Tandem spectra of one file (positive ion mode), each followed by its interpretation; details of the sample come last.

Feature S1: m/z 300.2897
large, > 50 %	282.2788 [C18H36NO+]
medium, 15–50 %	100.0757 [C5H10NO+], 283.2827, 300.2892 [precursor]
small, ≤ 15 %	57.0704, 70.0655, 71.0859, 86.0601 [C4H8NO+], 88.0757 [C4H10NO+], 89.0595, 102.0916, 106.0862, 284.2929
What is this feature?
Tentatively the lipid SPB 18:1;O2 (C18H37NO2, [M+H]+). Confidence 0.56. Elutes at 4.9 min.

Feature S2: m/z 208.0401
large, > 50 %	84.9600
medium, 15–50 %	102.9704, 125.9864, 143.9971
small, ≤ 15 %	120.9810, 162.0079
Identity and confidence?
Probably not a sample metabolite as such: calcium adduct ion, CaC7H10N3O2+. Confidence 0.80. Elutes at 3.8 min.

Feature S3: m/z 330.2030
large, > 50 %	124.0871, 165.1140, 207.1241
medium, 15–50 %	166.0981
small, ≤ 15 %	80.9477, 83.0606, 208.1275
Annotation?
Tentative formulas, best first: C15H28N3O5+ (86% of fragment height). By mass alone: 83.0606 C4H7N2+. Elutes at 4.2 min.

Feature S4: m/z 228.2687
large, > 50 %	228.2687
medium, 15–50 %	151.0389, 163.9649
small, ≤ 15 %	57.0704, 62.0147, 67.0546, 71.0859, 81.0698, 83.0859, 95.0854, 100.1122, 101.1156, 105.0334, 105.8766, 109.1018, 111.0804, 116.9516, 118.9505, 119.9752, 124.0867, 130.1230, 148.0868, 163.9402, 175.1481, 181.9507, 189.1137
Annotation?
Best ion formula, uncertain: C15H34N+. Elutes at 5.0 min.

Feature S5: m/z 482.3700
large, > 50 %	57.0341 [C3H5O+]
medium, 15–50 %	59.0497 [C3H7O+], 99.0807 [C6H11O+], 115.0754 [C6H11O2+], 157.1225 [C9H17O2+]
small, ≤ 15 %	97.0652, 117.0910 [C6H13O2+], 150.9353, 158.1252, 175.1329, 178.8040, 215.1643
Annotation?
Ion C24H52NO8+, likely [M+NH4]+ of C24H48O8; structure open. Class: Organooxygen compounds. Confidence 0.87. Elutes at 4.8 min.
Chance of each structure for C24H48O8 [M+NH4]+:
C=CCOCC(C)OCC(C)OCC(C)OCC(C)OCC(C)OCC(C)OCC(C)O (in silico), p=0.22
not listed, p=0.78

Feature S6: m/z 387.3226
large, > 50 %	115.0867 [C5H11N2O+]
medium, 15–50 %	70.0656 [C4H8N+]
small, ≤ 15 %	116.0707 [C5H10NO2+], 116.0903, 122.9959, 132.0451 [C8H6NO+], 200.9424, 351.3017, 369.3117 [C21H41N2O3+], 387.3230 [precursor]
Annotation?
Tentatively 3-hydroxyhexadecanoyl ornithine, CCCCCCCCCCCCCC(O)CC(=O)NC(CCCN)C(=O)O or a related isomer (C21H42N2O4, [M+H]+). Class: Carboxylic acids and derivatives. Confidence 0.56. Elutes at 4.6 min.
Chance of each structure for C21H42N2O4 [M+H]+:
3-hydroxyhexadecanoyl ornithine, CCCCCCCCCCCCCC(O)CC(=O)NC(CCCN)C(=O)O, p=0.56
not listed, p=0.44

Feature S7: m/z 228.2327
large, > 50 %	228.2327 [precursor]
medium, 15–50 %	100.1121 [C6H14N+]
small, ≤ 15 %	55.0548 [C4H7+], 57.0704 [C4H9+], 58.0656 [C3H8N+], 60.0812 [C3H10N+], 67.0547 [C5H7+], 69.0703 [C5H9+], 80.0156, 81.0701 [C6H9+], 83.0856 [C6H11+], 88.0756 [C4H10NO+], 95.0855 [C7H11+], 99.0805 [C6H11O+], 101.1155, 109.1013 [C8H13+], 116.1071 [C6H14NO+], 118.8657, 118.9679, 119.9748, 121.1018 [C9H13+], 147.1165, 148.0872, 149.1338, 163.9404, 163.9648, 181.9520, 186.1856 [C11H24NO+], 186.9555, 187.1881, 189.1129, 191.1801
Best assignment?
Ion C14H30NO+, likely [M+H]+ of C14H29NO; structure open. Confidence 0.78. Elutes at 4.8 min.

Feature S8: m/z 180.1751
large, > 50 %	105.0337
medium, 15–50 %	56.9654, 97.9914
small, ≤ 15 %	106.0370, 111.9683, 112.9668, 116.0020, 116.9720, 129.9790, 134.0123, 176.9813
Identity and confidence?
The ion is C12H22N+. May be an in-source fragment. Some main peaks are unassigned, so the spectrum may be mixed. Elutes at 3.7 min.

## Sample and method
MS platform: Q Exactive
Study design: Metabolic profiling of a molecule named 94NPD1 related to kulomo, from the sea hare-like mollusc Philinopsis speciosa. The run set holds one sample together with blanks and a standard mix.
Method: C18 RP UHPLC, positive LC-MS/MS, Q Exactive
Run type: blank
Dataset: Kulomo-related molecule 94NPD1
Tags: kulomo, metabolite
MassIVE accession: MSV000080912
